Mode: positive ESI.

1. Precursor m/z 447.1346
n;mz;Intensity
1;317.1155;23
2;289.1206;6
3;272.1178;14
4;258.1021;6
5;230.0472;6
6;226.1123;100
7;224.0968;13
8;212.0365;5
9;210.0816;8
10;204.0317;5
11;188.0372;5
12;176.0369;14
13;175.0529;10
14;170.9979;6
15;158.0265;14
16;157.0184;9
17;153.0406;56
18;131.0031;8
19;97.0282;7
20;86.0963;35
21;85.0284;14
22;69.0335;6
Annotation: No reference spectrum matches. Formula: undetermined. Small ions: 97.0282 C5H5O2+, 86.0963 C5H12N+, 85.0284 C4H5O2+, 69.0335 C4H5O+. Possible markers: 86.0963 (leucine or isoleucine immonium). Retention 1.1 min.

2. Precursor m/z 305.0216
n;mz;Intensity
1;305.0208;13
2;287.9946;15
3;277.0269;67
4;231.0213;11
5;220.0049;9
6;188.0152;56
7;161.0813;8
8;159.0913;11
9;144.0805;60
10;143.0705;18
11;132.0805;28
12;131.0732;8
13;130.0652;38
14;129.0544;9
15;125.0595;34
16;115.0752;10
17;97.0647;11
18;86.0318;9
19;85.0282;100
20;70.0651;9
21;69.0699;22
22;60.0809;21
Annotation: Reads as iron adduct ion (FeC12H13N2O4+). Retention 2.9 min.

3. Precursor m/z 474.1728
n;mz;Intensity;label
1;474.1711;17;C20H24N7O7+ precursor
2;345.1299;100;C15H17N6O4+
3;336.9705;5;
4;302.1236;18;
5;259.1177;12;
6;257.1022;7;
7;179.0746;10;
8;178.0724;15;C7H8N5O+
9;151.0612;10;C6H7N4O+
10;134.0598;5;C8H8NO+
11;132.0444;24;C8H6NO+
12;110.0716;7;C5H8N3+
13;103.0531;5;C8H7+
14;70.0651;28;C4H8N+
Annotation: [M+H]+ of C20H23N7O7; best candidate, uncertain: Folinic acid, Nc1nc(=O)c2c([nH]1)NCC(CNc1ccc(C(=O)NC(CCC(=O)O)C(=O)O)cc1)N2C=O. Retention 3.0 min.
Chance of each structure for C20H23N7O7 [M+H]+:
Folinic acid, Nc1nc(=O)c2c([nH]1)NCC(CNc1ccc(C(=O)NC(CCC(=O)O)C(=O)O)cc1)N2C=O 68%
other 32%

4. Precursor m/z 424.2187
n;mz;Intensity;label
1;424.2198;26;C19H30N5O6+ precursor
2;397.7871;7;
3;270.1465;10;
4;173.0924;10;C7H13N2O3+
5;155.0820;23;C7H11N2O2+
6;127.0863;54;C6H11N2O+
7;70.0651;100;C4H8N+
Annotation: Likely NCC(=O)N1CCCC1C(=O)N1CCCC1C(=O)NCC(=O)N1CCCC1C(=O)O or a close isomer (C19H29N5O6, [M+H]+). Likely class: Polypeptides. Retention 3.1 min.
Chance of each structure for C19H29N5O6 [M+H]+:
NCC(=O)N1CCCC1C(=O)N1CCCC1C(=O)NCC(=O)N1CCCC1C(=O)O 76%
NCC(=O)N1CCCC1C(=O)N1CCCC1C(=O)N1CCCC1C(=O)NCC(=O)O 4%
other 20%

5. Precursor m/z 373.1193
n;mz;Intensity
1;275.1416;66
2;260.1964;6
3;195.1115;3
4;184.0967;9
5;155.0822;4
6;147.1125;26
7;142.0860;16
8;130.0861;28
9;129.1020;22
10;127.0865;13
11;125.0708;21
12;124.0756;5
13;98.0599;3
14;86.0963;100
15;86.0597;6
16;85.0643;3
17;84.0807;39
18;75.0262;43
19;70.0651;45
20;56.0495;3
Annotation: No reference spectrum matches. Formula: undetermined. Neutral losses: H3PO4 to 275.1416. Small ions: 147.1125 C6H15N2O2+, 142.0860 C7H12NO2+, 130.0861 C6H12NO2+, 127.0865 C6H11N2O+, 125.0708 C6H9N2O+, 86.0963 C5H12N+, 86.0597 C4H8NO+, 84.0807 C5H10N+, 70.0651 C4H8N+. Possible markers: 86.0963 (leucine or isoleucine immonium), 84.0807 (lysine or pipecolate immonium), 70.0651 (proline immonium). Retention 3.2 min.

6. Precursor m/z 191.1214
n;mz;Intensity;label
1;191.1215;11;C8H19N2OS+ precursor
2;174.0944;51;C8H16NOS+ (NH3 lost)
3;104.0163;21;C3H6NOS+ (C5H13N lost)
4;78.0371;33;C2H8NS+
5;71.0855;22;C5H11+
6;61.0108;100;C2H5S+
Annotation: Ion C8H19N2OS+, likely [M+H]+ of C8H18N2OS; structure open. Retention 4.0 min.

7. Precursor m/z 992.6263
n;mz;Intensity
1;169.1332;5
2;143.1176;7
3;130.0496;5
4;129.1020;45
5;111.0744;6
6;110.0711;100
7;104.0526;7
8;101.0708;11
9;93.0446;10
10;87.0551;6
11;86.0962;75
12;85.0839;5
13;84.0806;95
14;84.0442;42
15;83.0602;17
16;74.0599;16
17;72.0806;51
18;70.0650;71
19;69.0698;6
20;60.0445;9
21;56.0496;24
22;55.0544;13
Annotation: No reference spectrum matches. Formula: undetermined. Small ions: 169.1332 C9H17N2O+, 143.1176 C7H15N2O+, 130.0496 C5H8NO3+, 110.0711 C5H8N3+, 101.0708 C4H9N2O+, 93.0446 C5H5N2+, 87.0551 C3H7N2O+, 86.0962 C5H12N+, 84.0806 C5H10N+, 84.0442 C4H6NO+, 83.0602 C4H7N2+, 74.0599 C3H8NO+, 72.0806 C4H10N+, 70.0650 C4H8N+, 69.0698 C5H9+, 60.0445 C2H6NO+, 56.0496 C3H6N+, 55.0544 C4H7+. Possible markers: 110.0711 (histidine immonium), 86.0962 (leucine or isoleucine immonium), 84.0806 (lysine or pipecolate immonium). Retention 4.1 min.

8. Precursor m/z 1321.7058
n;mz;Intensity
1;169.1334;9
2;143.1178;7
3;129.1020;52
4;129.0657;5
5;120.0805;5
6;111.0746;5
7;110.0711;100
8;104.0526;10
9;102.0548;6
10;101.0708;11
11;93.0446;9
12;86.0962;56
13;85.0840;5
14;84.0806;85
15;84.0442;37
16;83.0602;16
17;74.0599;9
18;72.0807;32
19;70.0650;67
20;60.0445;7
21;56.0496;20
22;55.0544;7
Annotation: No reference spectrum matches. Formula: undetermined. Small ions: 169.1334 C9H17N2O+, 143.1178 C7H15N2O+, 129.0657 C5H9N2O2+, 110.0711 C5H8N3+, 102.0548 C4H8NO2+, 101.0708 C4H9N2O+, 93.0446 C5H5N2+, 86.0962 C5H12N+, 84.0806 C5H10N+, 84.0442 C4H6NO+, 83.0602 C4H7N2+, 74.0599 C3H8NO+, 72.0807 C4H10N+, 70.0650 C4H8N+, 60.0445 C2H6NO+, 56.0496 C3H6N+, 55.0544 C4H7+. Possible markers: 110.0711 (histidine immonium), 86.0962 (leucine or isoleucine immonium), 84.0806 (lysine or pipecolate immonium). Retention 4.2 min.

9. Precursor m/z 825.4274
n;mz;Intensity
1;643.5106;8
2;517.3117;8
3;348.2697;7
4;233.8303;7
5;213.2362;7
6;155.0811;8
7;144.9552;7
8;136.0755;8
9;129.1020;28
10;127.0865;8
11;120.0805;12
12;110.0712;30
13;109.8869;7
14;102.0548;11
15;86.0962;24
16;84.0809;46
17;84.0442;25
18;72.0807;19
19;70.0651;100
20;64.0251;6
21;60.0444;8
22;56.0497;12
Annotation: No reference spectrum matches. Formula: undetermined. Small ions: 155.0811 C7H11N2O2+, 127.0865 C6H11N2O+, 110.0712 C5H8N3+, 102.0548 C4H8NO2+, 86.0962 C5H12N+, 84.0809 C5H10N+, 84.0442 C4H6NO+, 72.0807 C4H10N+, 70.0651 C4H8N+, 60.0444 C2H6NO+, 56.0497 C3H6N+. Possible markers: 110.0712 (histidine immonium), 86.0962 (leucine or isoleucine immonium), 84.0809 (lysine or pipecolate immonium). Retention 4.3 min.

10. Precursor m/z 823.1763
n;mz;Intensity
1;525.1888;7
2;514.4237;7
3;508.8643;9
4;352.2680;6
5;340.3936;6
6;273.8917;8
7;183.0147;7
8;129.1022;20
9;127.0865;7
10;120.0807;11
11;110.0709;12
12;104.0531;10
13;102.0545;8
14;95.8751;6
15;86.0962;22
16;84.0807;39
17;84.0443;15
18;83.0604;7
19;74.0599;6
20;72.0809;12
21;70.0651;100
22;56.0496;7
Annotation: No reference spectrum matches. Formula: undetermined. Small ions: 127.0865 C6H11N2O+, 110.0709 C5H8N3+, 102.0545 C4H8NO2+, 86.0962 C5H12N+, 84.0807 C5H10N+, 84.0443 C4H6NO+, 83.0604 C4H7N2+, 74.0599 C3H8NO+, 72.0809 C4H10N+, 70.0651 C4H8N+, 56.0496 C3H6N+. Possible markers: 86.0962 (leucine or isoleucine immonium), 84.0807 (lysine or pipecolate immonium), 84.0443 (glutamate or glutamine fragment). Retention 4.3 min.

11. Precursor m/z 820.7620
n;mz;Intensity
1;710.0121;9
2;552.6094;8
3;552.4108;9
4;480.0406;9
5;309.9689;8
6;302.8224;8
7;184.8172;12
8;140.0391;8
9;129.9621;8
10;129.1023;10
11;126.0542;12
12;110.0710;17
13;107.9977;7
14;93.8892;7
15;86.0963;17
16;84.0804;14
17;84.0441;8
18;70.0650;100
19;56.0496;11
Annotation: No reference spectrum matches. Formula: undetermined. Small ions: 110.0710 C5H8N3+, 86.0963 C5H12N+, 84.0804 C5H10N+, 84.0441 C4H6NO+, 70.0650 C4H8N+, 56.0496 C3H6N+. Possible markers: 110.0710 (histidine immonium), 86.0963 (leucine or isoleucine immonium), 70.0650 (proline immonium). Retention 4.3 min.

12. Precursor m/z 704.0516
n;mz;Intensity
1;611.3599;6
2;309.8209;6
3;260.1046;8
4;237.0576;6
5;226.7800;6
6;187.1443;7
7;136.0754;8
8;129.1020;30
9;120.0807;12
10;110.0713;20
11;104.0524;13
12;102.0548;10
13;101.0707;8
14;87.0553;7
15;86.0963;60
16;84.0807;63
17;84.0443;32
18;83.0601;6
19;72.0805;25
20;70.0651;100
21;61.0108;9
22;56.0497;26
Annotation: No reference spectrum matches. Formula: undetermined. Small ions: 110.0713 C5H8N3+, 102.0548 C4H8NO2+, 101.0707 C4H9N2O+, 87.0553 C3H7N2O+, 86.0963 C5H12N+, 84.0807 C5H10N+, 84.0443 C4H6NO+, 83.0601 C4H7N2+, 72.0805 C4H10N+, 70.0651 C4H8N+, 56.0497 C3H6N+. Possible markers: 110.0713 (histidine immonium), 86.0963 (leucine or isoleucine immonium), 84.0807 (lysine or pipecolate immonium). Retention 4.4 min.

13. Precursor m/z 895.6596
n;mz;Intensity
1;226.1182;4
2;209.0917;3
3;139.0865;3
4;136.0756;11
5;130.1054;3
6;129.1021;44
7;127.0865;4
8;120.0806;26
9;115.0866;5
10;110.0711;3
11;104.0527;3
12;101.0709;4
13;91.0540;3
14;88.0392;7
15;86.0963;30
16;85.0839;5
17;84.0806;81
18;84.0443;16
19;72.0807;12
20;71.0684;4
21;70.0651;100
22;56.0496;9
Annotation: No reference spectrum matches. Formula: undetermined. Small ions: 88.0392 C3H6NO2+, 86.0963 C5H12N+, 84.0806 C5H10N+, 84.0443 C4H6NO+, 72.0807 C4H10N+, 70.0651 C4H8N+, 56.0496 C3H6N+. Possible markers: 86.0963 (leucine or isoleucine immonium), 84.0806 (lysine or pipecolate immonium), 84.0443 (glutamate or glutamine fragment). Retention 4.4 min.

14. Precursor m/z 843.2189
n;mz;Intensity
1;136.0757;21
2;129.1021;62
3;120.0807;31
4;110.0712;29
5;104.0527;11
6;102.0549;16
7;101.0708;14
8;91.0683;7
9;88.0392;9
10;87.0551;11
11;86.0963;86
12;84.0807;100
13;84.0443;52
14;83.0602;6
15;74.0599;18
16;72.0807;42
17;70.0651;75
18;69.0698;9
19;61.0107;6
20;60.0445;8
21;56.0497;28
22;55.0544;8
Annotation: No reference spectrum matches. Formula: undetermined. Small ions: 110.0712 C5H8N3+, 102.0549 C4H8NO2+, 101.0708 C4H9N2O+, 88.0392 C3H6NO2+, 87.0551 C3H7N2O+, 86.0963 C5H12N+, 84.0807 C5H10N+, 84.0443 C4H6NO+, 83.0602 C4H7N2+, 74.0599 C3H8NO+, 72.0807 C4H10N+, 70.0651 C4H8N+, 69.0698 C5H9+, 60.0445 C2H6NO+, 56.0497 C3H6N+, 55.0544 C4H7+. Possible markers: 110.0712 (histidine immonium), 86.0963 (leucine or isoleucine immonium), 84.0807 (lysine or pipecolate immonium). Retention 4.5 min.

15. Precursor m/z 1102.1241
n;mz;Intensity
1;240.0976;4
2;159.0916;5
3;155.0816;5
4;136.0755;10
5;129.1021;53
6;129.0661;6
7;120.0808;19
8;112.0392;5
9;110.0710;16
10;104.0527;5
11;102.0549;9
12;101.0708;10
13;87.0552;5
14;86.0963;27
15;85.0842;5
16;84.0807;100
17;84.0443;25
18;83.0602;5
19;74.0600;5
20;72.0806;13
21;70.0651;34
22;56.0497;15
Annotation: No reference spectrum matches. Formula: undetermined. Small ions: 159.0916 C10H11N2+, 129.0661 C5H9N2O2+, 110.0710 C5H8N3+, 102.0549 C4H8NO2+, 101.0708 C4H9N2O+, 87.0552 C3H7N2O+, 86.0963 C5H12N+, 84.0807 C5H10N+, 84.0443 C4H6NO+, 74.0600 C3H8NO+, 72.0806 C4H10N+, 70.0651 C4H8N+, 56.0497 C3H6N+. Possible markers: 110.0710 (histidine immonium), 86.0963 (leucine or isoleucine immonium), 84.0807 (lysine or pipecolate immonium). Retention 4.5 min.

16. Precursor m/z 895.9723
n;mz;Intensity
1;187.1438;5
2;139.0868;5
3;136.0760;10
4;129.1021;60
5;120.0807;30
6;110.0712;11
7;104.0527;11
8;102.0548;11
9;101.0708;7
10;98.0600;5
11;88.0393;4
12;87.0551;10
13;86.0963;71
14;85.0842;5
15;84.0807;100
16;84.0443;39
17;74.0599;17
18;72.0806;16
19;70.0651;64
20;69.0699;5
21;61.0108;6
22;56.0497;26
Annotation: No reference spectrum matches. Formula: undetermined. Small ions: 110.0712 C5H8N3+, 102.0548 C4H8NO2+, 101.0708 C4H9N2O+, 87.0551 C3H7N2O+, 86.0963 C5H12N+, 84.0807 C5H10N+, 84.0443 C4H6NO+, 74.0599 C3H8NO+, 72.0806 C4H10N+, 70.0651 C4H8N+, 69.0699 C5H9+, 56.0497 C3H6N+. Possible markers: 86.0963 (leucine or isoleucine immonium), 84.0807 (lysine or pipecolate immonium), 84.0443 (glutamate or glutamine fragment). Retention 4.5 min.

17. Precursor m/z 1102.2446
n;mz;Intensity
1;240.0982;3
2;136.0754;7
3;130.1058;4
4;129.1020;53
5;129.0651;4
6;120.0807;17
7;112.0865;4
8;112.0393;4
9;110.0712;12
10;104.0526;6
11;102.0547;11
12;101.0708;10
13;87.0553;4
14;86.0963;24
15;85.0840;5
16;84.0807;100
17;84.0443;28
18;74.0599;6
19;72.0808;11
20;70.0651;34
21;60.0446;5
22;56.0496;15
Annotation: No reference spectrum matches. Formula: undetermined. Small ions: 110.0712 C5H8N3+, 102.0547 C4H8NO2+, 101.0708 C4H9N2O+, 86.0963 C5H12N+, 84.0807 C5H10N+, 84.0443 C4H6NO+, 74.0599 C3H8NO+, 72.0808 C4H10N+, 70.0651 C4H8N+, 60.0446 C2H6NO+, 56.0496 C3H6N+. Possible markers: 86.0963 (leucine or isoleucine immonium), 84.0807 (lysine or pipecolate immonium), 84.0443 (glutamate or glutamine fragment). Retention 4.5 min.

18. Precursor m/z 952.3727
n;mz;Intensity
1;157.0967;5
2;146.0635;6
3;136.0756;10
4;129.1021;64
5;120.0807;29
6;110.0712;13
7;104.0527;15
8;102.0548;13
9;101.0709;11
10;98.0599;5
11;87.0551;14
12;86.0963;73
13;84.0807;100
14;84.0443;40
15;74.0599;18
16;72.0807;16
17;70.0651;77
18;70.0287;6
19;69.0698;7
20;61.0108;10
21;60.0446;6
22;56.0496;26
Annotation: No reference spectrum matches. Formula: undetermined. Small ions: 110.0712 C5H8N3+, 102.0548 C4H8NO2+, 101.0709 C4H9N2O+, 87.0551 C3H7N2O+, 86.0963 C5H12N+, 84.0807 C5H10N+, 84.0443 C4H6NO+, 74.0599 C3H8NO+, 72.0807 C4H10N+, 70.0651 C4H8N+, 70.0287 C3H4NO+, 69.0698 C5H9+, 60.0446 C2H6NO+, 56.0496 C3H6N+. Possible markers: 86.0963 (leucine or isoleucine immonium), 84.0807 (lysine or pipecolate immonium), 84.0443 (glutamate or glutamine fragment). Retention 4.6 min.

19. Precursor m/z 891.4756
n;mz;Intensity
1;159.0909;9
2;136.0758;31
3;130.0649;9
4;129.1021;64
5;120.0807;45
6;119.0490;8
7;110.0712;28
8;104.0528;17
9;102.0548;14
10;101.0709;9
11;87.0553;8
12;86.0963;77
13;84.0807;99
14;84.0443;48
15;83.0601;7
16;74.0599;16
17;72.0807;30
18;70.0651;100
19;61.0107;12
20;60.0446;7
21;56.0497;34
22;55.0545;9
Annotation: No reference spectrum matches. Formula: undetermined. Small ions: 159.0909 C10H11N2+, 130.0649 C9H8N+, 110.0712 C5H8N3+, 102.0548 C4H8NO2+, 101.0709 C4H9N2O+, 87.0553 C3H7N2O+, 86.0963 C5H12N+, 84.0807 C5H10N+, 84.0443 C4H6NO+, 83.0601 C4H7N2+, 74.0599 C3H8NO+, 72.0807 C4H10N+, 70.0651 C4H8N+, 60.0446 C2H6NO+, 56.0497 C3H6N+, 55.0545 C4H7+. Possible markers: 110.0712 (histidine immonium), 86.0963 (leucine or isoleucine immonium), 84.0807 (lysine or pipecolate immonium). Retention 4.6 min.

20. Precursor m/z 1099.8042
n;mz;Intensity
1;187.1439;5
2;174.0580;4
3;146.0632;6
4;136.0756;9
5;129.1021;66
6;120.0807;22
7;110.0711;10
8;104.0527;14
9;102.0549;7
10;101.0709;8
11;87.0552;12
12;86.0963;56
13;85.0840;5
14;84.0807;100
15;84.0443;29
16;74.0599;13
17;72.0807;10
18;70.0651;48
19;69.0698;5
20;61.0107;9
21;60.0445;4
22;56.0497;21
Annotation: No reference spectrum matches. Formula: undetermined. Small ions: 110.0711 C5H8N3+, 102.0549 C4H8NO2+, 101.0709 C4H9N2O+, 87.0552 C3H7N2O+, 86.0963 C5H12N+, 84.0807 C5H10N+, 84.0443 C4H6NO+, 74.0599 C3H8NO+, 72.0807 C4H10N+, 70.0651 C4H8N+, 56.0497 C3H6N+. Possible markers: 86.0963 (leucine or isoleucine immonium), 84.0807 (lysine or pipecolate immonium), 84.0443 (glutamate or glutamine fragment). Retention 4.6 min.

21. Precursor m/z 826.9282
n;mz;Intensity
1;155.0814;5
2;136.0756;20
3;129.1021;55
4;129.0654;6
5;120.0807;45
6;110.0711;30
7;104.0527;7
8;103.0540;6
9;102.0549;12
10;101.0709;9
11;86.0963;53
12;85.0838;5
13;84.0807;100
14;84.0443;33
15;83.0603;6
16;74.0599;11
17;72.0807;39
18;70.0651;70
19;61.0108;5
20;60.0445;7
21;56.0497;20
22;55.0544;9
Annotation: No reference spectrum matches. Formula: undetermined. Small ions: 155.0814 C7H11N2O2+, 129.0654 C5H9N2O2+, 110.0711 C5H8N3+, 103.0540 C8H7+, 102.0549 C4H8NO2+, 101.0709 C4H9N2O+, 86.0963 C5H12N+, 84.0807 C5H10N+, 84.0443 C4H6NO+, 83.0603 C4H7N2+, 74.0599 C3H8NO+, 72.0807 C4H10N+, 70.0651 C4H8N+, 60.0445 C2H6NO+, 56.0497 C3H6N+, 55.0544 C4H7+. Possible markers: 110.0711 (histidine immonium), 86.0963 (leucine or isoleucine immonium), 84.0807 (lysine or pipecolate immonium). Retention 4.6 min.

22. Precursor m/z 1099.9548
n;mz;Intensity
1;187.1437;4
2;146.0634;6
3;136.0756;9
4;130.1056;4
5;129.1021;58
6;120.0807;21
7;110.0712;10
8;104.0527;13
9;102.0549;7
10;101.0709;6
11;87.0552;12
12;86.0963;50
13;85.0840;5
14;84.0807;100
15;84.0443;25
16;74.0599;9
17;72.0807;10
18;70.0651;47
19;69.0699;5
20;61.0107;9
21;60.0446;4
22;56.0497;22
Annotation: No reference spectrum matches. Formula: undetermined. Small ions: 110.0712 C5H8N3+, 102.0549 C4H8NO2+, 101.0709 C4H9N2O+, 87.0552 C3H7N2O+, 86.0963 C5H12N+, 84.0807 C5H10N+, 84.0443 C4H6NO+, 74.0599 C3H8NO+, 72.0807 C4H10N+, 70.0651 C4H8N+, 56.0497 C3H6N+. Possible markers: 86.0963 (leucine or isoleucine immonium), 84.0807 (lysine or pipecolate immonium), 84.0443 (glutamate or glutamine fragment). Retention 4.6 min.

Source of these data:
Source: Mus musculus
Acquired on: Q Exactive
Preparation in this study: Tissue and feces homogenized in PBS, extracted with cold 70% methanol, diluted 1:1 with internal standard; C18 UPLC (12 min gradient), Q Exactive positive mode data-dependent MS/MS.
Extract: 70% methanol
Material: liver
Study: BAAT knockout mouse metabolome
Keywords: Mouse, bile acid, BAAT
MassIVE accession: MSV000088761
